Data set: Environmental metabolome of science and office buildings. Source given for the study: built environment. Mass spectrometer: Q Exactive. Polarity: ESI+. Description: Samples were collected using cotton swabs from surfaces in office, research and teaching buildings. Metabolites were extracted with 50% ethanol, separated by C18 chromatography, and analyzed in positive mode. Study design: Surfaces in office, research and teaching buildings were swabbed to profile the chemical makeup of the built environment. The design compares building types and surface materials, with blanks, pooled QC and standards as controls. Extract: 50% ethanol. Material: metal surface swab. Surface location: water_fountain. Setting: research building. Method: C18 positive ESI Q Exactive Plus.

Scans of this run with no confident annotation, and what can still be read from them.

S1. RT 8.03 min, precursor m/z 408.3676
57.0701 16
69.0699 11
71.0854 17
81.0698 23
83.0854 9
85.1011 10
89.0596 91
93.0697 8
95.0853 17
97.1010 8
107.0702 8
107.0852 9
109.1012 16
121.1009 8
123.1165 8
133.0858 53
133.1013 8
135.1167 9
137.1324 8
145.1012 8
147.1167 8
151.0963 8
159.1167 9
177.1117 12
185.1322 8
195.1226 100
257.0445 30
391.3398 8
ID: Likely formula C22H46O5 ([M+NH4]+, ion C22H50NO5+).
Possible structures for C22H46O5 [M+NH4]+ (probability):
0.23 2-[2-[2-(2-tetradecoxyethoxy)ethoxy]ethoxy]ethanol, CCCCCCCCCCCCCCOCCOCCOCCOCCO
0.03 CCCCCCCCCCCCC(C)OCCOCCOCCOCCO (in silico)
0.74 none of these
Peaks:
57.0701 C4H9+
69.0699 C5H9+
71.0854 C5H11+
81.0698 C6H9+
83.0854 C6H11+
85.1011 C6H13+
93.0697 C7H9+
95.0853 C7H11+
97.1010 C7H13+
107.0702 C4H11O3+
107.0852 C8H11+
109.1012 C8H13+
121.1009 C9H13+
123.1165 C9H15+
133.1013 C10H13+
135.1167 C10H15+
137.1324 C10H17+
145.1012 C11H13+
147.1167 C11H15+
151.0963 C6H15O4+
159.1167 C12H15+
195.1226 C8H19O5+

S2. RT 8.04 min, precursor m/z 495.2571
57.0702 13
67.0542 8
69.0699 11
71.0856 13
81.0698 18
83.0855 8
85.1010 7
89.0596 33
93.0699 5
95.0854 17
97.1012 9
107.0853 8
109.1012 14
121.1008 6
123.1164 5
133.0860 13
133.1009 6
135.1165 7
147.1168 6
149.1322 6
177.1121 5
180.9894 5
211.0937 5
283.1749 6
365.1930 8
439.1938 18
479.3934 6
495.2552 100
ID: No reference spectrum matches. No formula scored well. Precursor loses C4H8 to 439.1938. Low-mass fragments fit 149.1322 C11H17+, 147.1168 C11H15+, 135.1165 C10H15+, 133.1009 C10H13+, 133.0860 C6H13O3+, 123.1164 C9H15+, 121.1008 C9H13+, 109.1012 C8H13+, 107.0853 C8H11+, 97.1012 C7H13+, 95.0854 C7H11+, 93.0699 C7H9+, 89.0596 C4H9O2+, 85.1010 C6H13+, 83.0855 C6H11+, 81.0698 C6H9+, 71.0856 C5H11+, 69.0699 C5H9+, 67.0542 C5H7+, 57.0702 C4H9+.

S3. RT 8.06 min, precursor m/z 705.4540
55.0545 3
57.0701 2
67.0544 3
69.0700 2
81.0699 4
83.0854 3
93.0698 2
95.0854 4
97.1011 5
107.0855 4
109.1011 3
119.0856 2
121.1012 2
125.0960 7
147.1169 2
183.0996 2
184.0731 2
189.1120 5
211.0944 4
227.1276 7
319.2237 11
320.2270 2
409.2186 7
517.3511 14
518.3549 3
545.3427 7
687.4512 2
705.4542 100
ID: Tentative composition C38H66NaO10+.
Peaks:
55.0545 C4H7+
57.0701 C4H9+
67.0544 C5H7+
69.0700 C5H9+
81.0699 C6H9+
83.0854 C6H11+
93.0698 C7H9+
95.0854 C7H11+
97.1011 C7H13+
107.0855 C8H11+
109.1011 C8H13+
119.0856 C9H11+
121.1012 C9H13+
125.0960 C8H13O+
147.1169 C11H15+
183.0996 C8H16NaO3+
184.0731 C9H12O4+•
189.1120 C9H17O4+
211.0944 C9H16NaO4+
227.1276 C12H19O4+
319.2237 C18H32NaO3+
409.2186 C20H34NaO7+
517.3511 C31H49O6+
545.3427 C30H50NaO7+
705.4542 precursor

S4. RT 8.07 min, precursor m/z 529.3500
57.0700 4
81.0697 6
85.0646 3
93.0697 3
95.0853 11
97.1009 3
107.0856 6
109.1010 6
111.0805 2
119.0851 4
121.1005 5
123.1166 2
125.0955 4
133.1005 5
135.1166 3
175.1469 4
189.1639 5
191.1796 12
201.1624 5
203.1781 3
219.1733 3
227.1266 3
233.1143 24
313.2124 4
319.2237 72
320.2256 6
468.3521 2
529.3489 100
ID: Likely formula C30H50O6 ([M+Na]+, ion C30H50NaO6+).
Peaks:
57.0700 C4H9+
81.0697 C6H9+
85.0646 C5H9O+
93.0697 C7H9+
95.0853 C7H11+
97.1009 C7H13+
107.0856 C8H11+
109.1010 C8H13+
119.0851 C9H11+
121.1005 C9H13+
125.0955 C8H13O+
133.1005 C10H13+
135.1166 C10H15+
189.1639 C14H21+
191.1796 C14H23+
219.1733 C15H23O+
227.1266 C12H19O4+
233.1143 C12H18NaO3+
313.2124 C19H30NaO2+
319.2237 C18H32NaO3+
529.3489 precursor

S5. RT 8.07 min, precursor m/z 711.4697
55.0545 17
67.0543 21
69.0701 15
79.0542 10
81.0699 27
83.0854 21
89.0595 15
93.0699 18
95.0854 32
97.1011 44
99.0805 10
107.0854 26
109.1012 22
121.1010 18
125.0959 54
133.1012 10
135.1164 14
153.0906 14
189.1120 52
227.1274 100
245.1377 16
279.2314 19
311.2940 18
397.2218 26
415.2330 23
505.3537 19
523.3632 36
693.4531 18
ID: Tentative composition C39H67O11+.
Peaks:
55.0545 C4H7+
67.0543 C5H7+
69.0701 C5H9+
79.0542 C6H7+
81.0699 C6H9+
83.0854 C6H11+
93.0699 C7H9+
95.0854 C7H11+
97.1011 C7H13+
99.0805 C6H11O+
107.0854 C8H11+
109.1012 C8H13+
121.1010 C9H13+
125.0959 C8H13O+
133.1012 C10H13+
135.1164 C10H15+
153.0906 C9H13O2+
189.1120 C9H17O4+
227.1274 C12H19O4+
245.1377 C12H21O5+
279.2314 C18H31O2+
311.2940 C20H39O2+
397.2218 C21H33O7+
415.2330 C21H35O8+
523.3632 C30H51O7+

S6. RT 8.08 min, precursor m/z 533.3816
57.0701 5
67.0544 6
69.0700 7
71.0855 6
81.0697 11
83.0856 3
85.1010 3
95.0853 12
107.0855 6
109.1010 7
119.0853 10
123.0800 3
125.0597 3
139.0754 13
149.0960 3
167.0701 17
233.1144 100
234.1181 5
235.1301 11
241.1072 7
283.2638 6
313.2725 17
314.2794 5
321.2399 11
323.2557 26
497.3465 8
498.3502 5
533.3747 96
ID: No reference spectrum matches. No formula scored well. Low-mass fragments fit 167.0701 C9H11O3+, 139.0754 C8H11O2+, 119.0853 C9H11+, 109.1010 C8H13+, 107.0855 C8H11+, 95.0853 C7H11+, 81.0697 C6H9+, 71.0855 C5H11+, 69.0700 C5H9+, 67.0544 C5H7+, 57.0701 C4H9+.

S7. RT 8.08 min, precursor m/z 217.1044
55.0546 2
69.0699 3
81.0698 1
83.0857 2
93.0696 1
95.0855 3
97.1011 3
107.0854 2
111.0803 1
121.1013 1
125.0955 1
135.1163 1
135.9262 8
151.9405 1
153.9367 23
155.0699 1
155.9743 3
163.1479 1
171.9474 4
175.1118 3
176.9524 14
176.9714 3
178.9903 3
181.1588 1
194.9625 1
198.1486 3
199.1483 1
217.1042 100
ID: Tentative composition C8H18NaO5+. This scan alone may not settle the call.

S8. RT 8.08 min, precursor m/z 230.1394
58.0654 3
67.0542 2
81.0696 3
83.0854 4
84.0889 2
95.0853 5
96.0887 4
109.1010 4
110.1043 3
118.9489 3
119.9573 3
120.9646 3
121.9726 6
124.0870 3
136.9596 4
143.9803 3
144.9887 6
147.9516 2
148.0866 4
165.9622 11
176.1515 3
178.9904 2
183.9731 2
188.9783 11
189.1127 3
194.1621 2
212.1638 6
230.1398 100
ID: Tentative composition C12H16N5+. This spectrum alone may not be enough to confirm it.

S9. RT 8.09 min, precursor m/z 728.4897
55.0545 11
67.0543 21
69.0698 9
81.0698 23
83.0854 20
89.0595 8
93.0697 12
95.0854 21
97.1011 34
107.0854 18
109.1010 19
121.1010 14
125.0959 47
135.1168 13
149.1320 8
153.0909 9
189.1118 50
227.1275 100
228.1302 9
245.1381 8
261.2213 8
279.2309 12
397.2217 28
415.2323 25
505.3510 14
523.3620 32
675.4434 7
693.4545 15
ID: Tentative composition C39H70NO11+.
Peaks:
55.0545 C4H7+
67.0543 C5H7+
69.0698 C5H9+
81.0698 C6H9+
83.0854 C6H11+
93.0697 C7H9+
95.0854 C7H11+
97.1011 C7H13+
107.0854 C8H11+
109.1010 C8H13+
121.1010 C9H13+
125.0959 C8H13O+
135.1168 C10H15+
149.1320 C11H17+
153.0909 C9H13O2+
189.1118 C9H17O4+
227.1275 C12H19O4+
245.1381 C12H21O5+
261.2213 C18H29O+
279.2309 C18H31O2+
397.2217 C21H33O7+
415.2323 C21H35O8+
505.3510 C30H49O6+
523.3620 C30H51O7+
693.4545 C39H65O10+

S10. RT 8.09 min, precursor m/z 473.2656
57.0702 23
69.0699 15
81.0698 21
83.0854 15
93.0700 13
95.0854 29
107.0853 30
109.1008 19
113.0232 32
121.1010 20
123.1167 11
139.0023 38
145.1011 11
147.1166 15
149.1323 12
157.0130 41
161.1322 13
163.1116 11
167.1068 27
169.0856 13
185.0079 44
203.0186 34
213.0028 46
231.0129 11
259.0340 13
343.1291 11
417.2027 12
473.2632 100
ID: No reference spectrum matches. Formula candidates: C24H42O7P+, score 0.44. Precursor loses C4H8 to 417.2027. Low-mass fragments fit 167.1068 C10H15O2+, 163.1116 C11H15O+, 161.1322 C12H17+, 157.0130 C6H5O5+, 149.1323 C11H17+, 147.1166 C11H15+, 145.1011 C11H13+, 123.1167 C9H15+, 121.1010 C9H13+, 113.0232 C5H5O3+, 109.1008 C8H13+, 107.0853 C8H11+, 95.0854 C7H11+, 93.0700 C7H9+, 83.0854 C6H11+, 81.0698 C6H9+, 69.0699 C5H9+, 57.0702 C4H9+.

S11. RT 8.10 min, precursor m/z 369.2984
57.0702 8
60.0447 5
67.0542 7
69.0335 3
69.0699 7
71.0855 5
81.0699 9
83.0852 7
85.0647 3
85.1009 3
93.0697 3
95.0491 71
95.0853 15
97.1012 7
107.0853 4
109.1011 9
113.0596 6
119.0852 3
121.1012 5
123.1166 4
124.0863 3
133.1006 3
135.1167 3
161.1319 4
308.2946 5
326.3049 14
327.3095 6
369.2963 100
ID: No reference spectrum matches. Formula candidates: C22H41O4+, score 0.33. Low-mass fragments fit 161.1319 C12H17+, 123.1166 C9H15+, 121.1012 C9H13+, 113.0596 C6H9O2+, 109.1011 C8H13+, 107.0853 C8H11+, 97.1012 C7H13+, 95.0853 C7H11+, 95.0491 C6H7O+, 83.0852 C6H11+, 81.0699 C6H9+, 71.0855 C5H11+, 69.0699 C5H9+, 67.0542 C5H7+, 60.0447 C2H6NO+, 57.0702 C4H9+.

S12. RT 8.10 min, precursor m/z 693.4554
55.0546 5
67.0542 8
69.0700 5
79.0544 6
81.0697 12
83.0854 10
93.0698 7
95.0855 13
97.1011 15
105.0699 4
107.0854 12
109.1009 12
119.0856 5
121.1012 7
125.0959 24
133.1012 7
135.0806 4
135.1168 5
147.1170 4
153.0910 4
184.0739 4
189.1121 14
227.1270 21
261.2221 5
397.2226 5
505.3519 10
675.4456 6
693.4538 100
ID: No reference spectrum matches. Formula candidates: C39H65O10+, score 0.87. The first would be C39H64O10 as [M+H]+. If C39H65O10+: peaks explained: 675.4456 C39H63O9+, 505.3519 C30H49O6+, 397.2226 C21H33O7+, 227.1270 C12H19O4+, 189.1121 C9H17O4+, 153.0910 C9H13O2+, 147.1170 C11H15+, 135.1168 C10H15+, 135.0806 C9H11O+, 133.1012 C10H13+, 125.0959 C8H13O+, 121.1012 C9H13+, 119.0856 C9H11+, 109.1009 C8H13+, 107.0854 C8H11+, 105.0699 C8H9+, 97.1011 C7H13+, 95.0855 C7H11+, 93.0698 C7H9+, 83.0854 C6H11+, 81.0697 C6H9+, 79.0544 C6H7+, 69.0700 C5H9+, 67.0542 C5H7+, 55.0546 C4H7+. Precursor loses H2O to 675.4456.

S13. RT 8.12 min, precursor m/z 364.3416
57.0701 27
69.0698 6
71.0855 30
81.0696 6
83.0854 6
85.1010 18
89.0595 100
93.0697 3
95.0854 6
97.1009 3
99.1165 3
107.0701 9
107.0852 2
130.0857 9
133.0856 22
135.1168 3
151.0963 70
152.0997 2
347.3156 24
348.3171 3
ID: [M+NH4]+ of C20H42O4; a weak lead is 2-[2-(2-tetradecoxyethoxy)ethoxy]ethanol, CCCCCCCCCCCCCCOCCOCCOCCO or something close to it.
Possible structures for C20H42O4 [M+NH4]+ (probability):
0.69 2-[2-(2-tetradecoxyethoxy)ethoxy]ethanol, CCCCCCCCCCCCCCOCCOCCOCCO
0.31 none of these
Peaks:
57.0701 C4H9+
69.0698 C5H9+
71.0855 C5H11+
81.0696 C6H9+
83.0854 C6H11+
85.1010 C6H13+
95.0854 C7H11+
107.0701 C4H11O3+
151.0963 C6H15O4+
347.3156 C20H43O4+

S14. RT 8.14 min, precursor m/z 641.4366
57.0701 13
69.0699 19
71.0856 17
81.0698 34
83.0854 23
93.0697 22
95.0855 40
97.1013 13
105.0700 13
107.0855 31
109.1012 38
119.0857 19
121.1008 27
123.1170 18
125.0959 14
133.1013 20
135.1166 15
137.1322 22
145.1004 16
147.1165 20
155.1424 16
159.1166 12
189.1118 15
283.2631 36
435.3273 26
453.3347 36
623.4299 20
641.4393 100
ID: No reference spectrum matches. No formula scored well. Low-mass fragments fit 159.1166 C12H15+, 155.1424 C10H19O+, 147.1165 C11H15+, 137.1322 C10H17+, 135.1166 C10H15+, 133.1013 C10H13+, 125.0959 C8H13O+, 123.1170 C9H15+, 121.1008 C9H13+, 119.0857 C9H11+, 109.1012 C8H13+, 107.0855 C8H11+, 105.0700 C8H9+, 97.1013 C7H13+, 95.0855 C7H11+, 93.0697 C7H9+, 83.0854 C6H11+, 81.0698 C6H9+, 71.0856 C5H11+, 69.0699 C5H9+, 57.0701 C4H9+.

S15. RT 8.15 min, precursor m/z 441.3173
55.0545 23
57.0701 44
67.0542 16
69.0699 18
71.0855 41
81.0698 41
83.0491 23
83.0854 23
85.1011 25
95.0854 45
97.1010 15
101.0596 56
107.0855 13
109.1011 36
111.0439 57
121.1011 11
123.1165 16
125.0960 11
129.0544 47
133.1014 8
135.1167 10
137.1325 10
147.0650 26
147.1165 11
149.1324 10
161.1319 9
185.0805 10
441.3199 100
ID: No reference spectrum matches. No formula scored well. Low-mass fragments fit 161.1319 C12H17+, 149.1324 C11H17+, 147.1165 C11H15+, 147.0650 C6H11O4+, 137.1325 C10H17+, 135.1167 C10H15+, 133.1014 C10H13+, 129.0544 C6H9O3+, 125.0960 C8H13O+, 123.1165 C9H15+, 121.1011 C9H13+, 111.0439 C6H7O2+, 109.1011 C8H13+, 107.0855 C8H11+, 101.0596 C5H9O2+, 97.1010 C7H13+, 95.0854 C7H11+, 85.1011 C6H13+, 83.0854 C6H11+, 83.0491 C5H7O+, 81.0698 C6H9+, 71.0855 C5H11+, 69.0699 C5H9+, 67.0542 C5H7+, 57.0701 C4H9+, 55.0545 C4H7+.

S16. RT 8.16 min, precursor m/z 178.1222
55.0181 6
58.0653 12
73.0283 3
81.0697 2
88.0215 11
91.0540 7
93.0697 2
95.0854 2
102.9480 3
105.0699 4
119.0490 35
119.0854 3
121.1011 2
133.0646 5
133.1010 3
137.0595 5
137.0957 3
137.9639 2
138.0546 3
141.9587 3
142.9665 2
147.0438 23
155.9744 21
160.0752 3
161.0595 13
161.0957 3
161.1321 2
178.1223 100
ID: Ion formula C11H16NO+; adduct and structure open.

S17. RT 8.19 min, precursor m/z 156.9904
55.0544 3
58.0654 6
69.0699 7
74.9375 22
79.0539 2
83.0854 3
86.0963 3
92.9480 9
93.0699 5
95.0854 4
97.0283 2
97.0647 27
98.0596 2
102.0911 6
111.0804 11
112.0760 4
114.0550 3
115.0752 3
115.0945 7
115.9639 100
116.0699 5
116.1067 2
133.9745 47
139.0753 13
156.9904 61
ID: Likely inorganic or metal-containing ion. This scan alone may not settle the call.

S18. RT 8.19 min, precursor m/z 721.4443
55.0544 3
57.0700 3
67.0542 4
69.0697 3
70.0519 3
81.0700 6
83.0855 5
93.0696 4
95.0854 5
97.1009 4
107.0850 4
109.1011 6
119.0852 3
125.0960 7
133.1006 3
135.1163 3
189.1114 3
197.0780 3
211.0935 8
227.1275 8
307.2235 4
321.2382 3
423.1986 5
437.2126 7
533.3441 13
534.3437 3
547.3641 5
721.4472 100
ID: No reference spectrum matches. No formula scored well. Low-mass fragments fit 135.1163 C10H15+, 133.1006 C10H13+, 125.0960 C8H13O+, 119.0852 C9H11+, 109.1011 C8H13+, 107.0850 C8H11+, 97.1009 C7H13+, 95.0854 C7H11+, 93.0696 C7H9+, 83.0855 C6H11+, 81.0700 C6H9+, 69.0697 C5H9+, 67.0542 C5H7+, 57.0700 C4H9+, 55.0544 C4H7+.

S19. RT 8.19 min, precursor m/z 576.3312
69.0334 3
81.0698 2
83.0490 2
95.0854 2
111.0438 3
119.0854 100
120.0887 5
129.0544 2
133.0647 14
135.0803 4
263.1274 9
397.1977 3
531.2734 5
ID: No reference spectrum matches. Formula candidates: C35H46NO6+, score 0.65. If C35H46NO6+: assigned ions: 531.2734 C33H39O6+, 263.1274 C15H19O4+, 133.0647 C9H9O+, 119.0854 C9H11+.
